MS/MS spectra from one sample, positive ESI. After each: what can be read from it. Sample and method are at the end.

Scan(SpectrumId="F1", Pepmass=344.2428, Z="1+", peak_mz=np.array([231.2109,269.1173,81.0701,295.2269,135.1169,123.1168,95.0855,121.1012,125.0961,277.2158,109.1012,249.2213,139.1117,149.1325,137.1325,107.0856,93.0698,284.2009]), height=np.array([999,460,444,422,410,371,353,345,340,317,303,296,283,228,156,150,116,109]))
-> C18H34NO5+; most likely C18H30O5 as [M+NH4]+. No structure assigned. This scan alone may not settle the call. Estimated probability 0.90. Observed at 616 s.
Assigned peaks: m/z 249.2213 C17H29O+ (CH5NO4 lost); m/z 231.2109 C17H27+; m/z 149.1325 C11H17+; m/z 139.1117 C9H15O+; m/z 137.1325 C10H17+; m/z 135.1169 C10H15+; m/z 125.0961 C8H13O+; m/z 123.1168 C9H15+; m/z 121.1012 C9H13+; m/z 109.1012 C8H13+; m/z 107.0856 C8H11+; m/z 95.0855 C7H11+; m/z 93.0698 C7H9+; m/z 81.0701 C6H9+

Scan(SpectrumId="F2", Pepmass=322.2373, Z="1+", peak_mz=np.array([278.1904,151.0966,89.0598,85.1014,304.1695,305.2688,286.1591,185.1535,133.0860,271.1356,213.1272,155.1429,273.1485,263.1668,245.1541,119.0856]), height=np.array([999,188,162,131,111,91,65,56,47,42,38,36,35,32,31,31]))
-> C19H32NO3+; most likely C19H28O3 as [M+NH4]+. No structure assigned. Observed at 618 s.

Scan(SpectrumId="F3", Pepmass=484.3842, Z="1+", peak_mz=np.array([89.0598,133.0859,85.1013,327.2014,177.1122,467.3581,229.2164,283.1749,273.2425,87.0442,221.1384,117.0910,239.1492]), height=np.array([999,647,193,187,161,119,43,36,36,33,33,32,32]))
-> [M+NH4]+ of C24H50O8; a weak lead is CCCCCCCCCCOCCOCCOCCOCCOCCOCCOCCO or something close to it. Likely class: Organooxygen compounds. Estimated probability 0.66. Observed at 611 s.
Structure candidates for C24H50O8 [M+NH4]+, most likely first: 0.66 CCCCCCCCCCOCCOCCOCCOCCOCCOCCOCCO; 0.34 other
Assigned peaks: m/z 467.3581 C24H51O8+ (NH3 lost); m/z 327.2014 C14H31O8+; m/z 229.2164 C14H29O2+; m/z 177.1122 C8H17O4+; m/z 133.0859 C6H13O3+; m/z 89.0598 C4H9O2+; m/z 85.1013 C6H13+

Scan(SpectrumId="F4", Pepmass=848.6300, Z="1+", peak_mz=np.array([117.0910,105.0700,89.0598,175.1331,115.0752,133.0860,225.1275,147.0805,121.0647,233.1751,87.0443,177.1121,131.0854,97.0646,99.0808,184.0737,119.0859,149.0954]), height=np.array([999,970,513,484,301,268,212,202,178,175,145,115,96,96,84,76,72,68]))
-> [M+NH4]+ of C42H86O15, probably CC(O)COC(C)COC(C)COC(C)COC(C)COC(C)COC(C)COC(C)COC(C)COC(C)COC(C)COC(C)COC(C)COC(C)CO. Likely class: Organooxygen compounds. Estimated probability 0.72. Observed at 614 s.
Structure candidates for C42H86O15 [M+NH4]+, most likely first: 0.72 CC(O)COC(C)COC(C)COC(C)COC(C)COC(C)COC(C)COC(C)COC(C)COC(C)COC(C)COC(C)COC(C)COC(C)CO; 0.05 OCCCOCCCOCCCOCCCOCCCOCCCOCCCOCCCOCCCOCCCOCCCOCCCOCCCOCCCO; 0.23 other
Assigned peaks: m/z 233.1751 C12H25O4+; m/z 225.1275 C16H17O+; m/z 177.1121 C8H17O4+; m/z 175.1331 C9H19O3+; m/z 149.0954 C10H13O+; m/z 147.0805 C10H11O+; m/z 133.0860 C6H13O3+; m/z 131.0854 C10H11+; m/z 121.0647 C8H9O+; m/z 119.0859 C9H11+; m/z 117.0910 C6H13O2+; m/z 115.0752 C6H11O2+; m/z 105.0700 C8H9+; m/z 99.0808 C6H11O+; m/z 97.0646 C6H9O+; m/z 89.0598 C4H9O2+ (*COC(C)CO); m/z 87.0443 C4H7O2+

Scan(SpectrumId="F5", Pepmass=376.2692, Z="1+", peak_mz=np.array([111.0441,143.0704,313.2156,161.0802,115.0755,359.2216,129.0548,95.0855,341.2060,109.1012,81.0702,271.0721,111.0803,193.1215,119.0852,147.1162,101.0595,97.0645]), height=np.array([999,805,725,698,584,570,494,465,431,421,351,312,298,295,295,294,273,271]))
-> Fragments with one fitting formula: 143.0704 C7H11O3+, 129.0548 C6H9O3+, 119.0852 C9H11+, 115.0755 C6H11O2+, 111.0803 C7H11O+, 111.0441 C6H7O2+, 109.1012 C8H13+, 101.0595 C5H9O2+, 97.0645 C6H9O+, 95.0855 C7H11+, 81.0702 C6H9+. Observed at 606 s.

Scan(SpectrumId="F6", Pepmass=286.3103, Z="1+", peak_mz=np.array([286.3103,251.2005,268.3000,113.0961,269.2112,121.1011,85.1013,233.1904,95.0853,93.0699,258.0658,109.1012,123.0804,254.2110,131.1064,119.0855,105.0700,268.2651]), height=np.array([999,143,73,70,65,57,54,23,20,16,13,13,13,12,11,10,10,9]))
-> C18H40NO+; most likely C18H39NO as [M+H]+. No structure assigned. Observed at 606 s.

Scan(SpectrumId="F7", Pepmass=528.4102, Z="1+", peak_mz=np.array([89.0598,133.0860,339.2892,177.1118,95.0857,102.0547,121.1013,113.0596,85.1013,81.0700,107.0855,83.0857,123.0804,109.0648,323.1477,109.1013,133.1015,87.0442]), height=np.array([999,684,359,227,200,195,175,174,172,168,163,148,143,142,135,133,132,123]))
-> C26H58NO9+; most likely C26H54O9 as [M+NH4]+. No structure assigned. Estimated probability 0.74. Observed at 612 s.
Structure candidates for C26H54O9 [M+NH4]+, most likely first: 0.45 CCCCCCCCCCOCCOCCOCCOCCOCCOCCOCCOCCO; 0.55 other
Assigned peaks: m/z 177.1118 C8H17O4+; m/z 133.1015 C10H13+; m/z 133.0860 C6H13O3+; m/z 123.0804 C8H11O+; m/z 121.1013 C9H13+; m/z 113.0596 C6H9O2+; m/z 109.1013 C8H13+; m/z 109.0648 C7H9O+; m/z 107.0855 C8H11+; m/z 95.0857 C7H11+; m/z 89.0598 C4H9O2+; m/z 87.0442 C4H7O2+; m/z 85.1013 C6H13+; m/z 83.0857 C6H11+; m/z 81.0700 C6H9+

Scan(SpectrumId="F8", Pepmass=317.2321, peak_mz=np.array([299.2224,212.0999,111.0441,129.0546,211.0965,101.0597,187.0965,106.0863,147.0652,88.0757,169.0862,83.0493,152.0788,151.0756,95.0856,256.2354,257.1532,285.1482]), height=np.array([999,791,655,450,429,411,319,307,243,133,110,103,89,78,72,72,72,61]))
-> C17H33O5+; most likely C17H32O5 as [M+H]+. No structure assigned. Estimated probability 0.82. Observed at 614 s.
Assigned peaks: m/z 299.2224 C17H31O4+ (H2O lost); m/z 187.0965 C9H15O4+; m/z 169.0862 C9H13O3+; m/z 151.0756 C9H11O2+; m/z 147.0652 C6H11O4+; m/z 129.0546 C6H9O3+; m/z 111.0441 C6H7O2+; m/z 101.0597 C5H9O2+; m/z 95.0856 C7H11+; m/z 83.0493 C5H7O+

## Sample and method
Source given for the study: Ocean Environmental Samples
Mass spectrometer: Q Exactive
Study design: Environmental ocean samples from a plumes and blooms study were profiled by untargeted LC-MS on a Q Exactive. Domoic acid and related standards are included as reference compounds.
Method: Q Exactive LC-MS
Project: 220420 PlumesBlooms EnvMetabOrbi
Tags: Ocean
Accession: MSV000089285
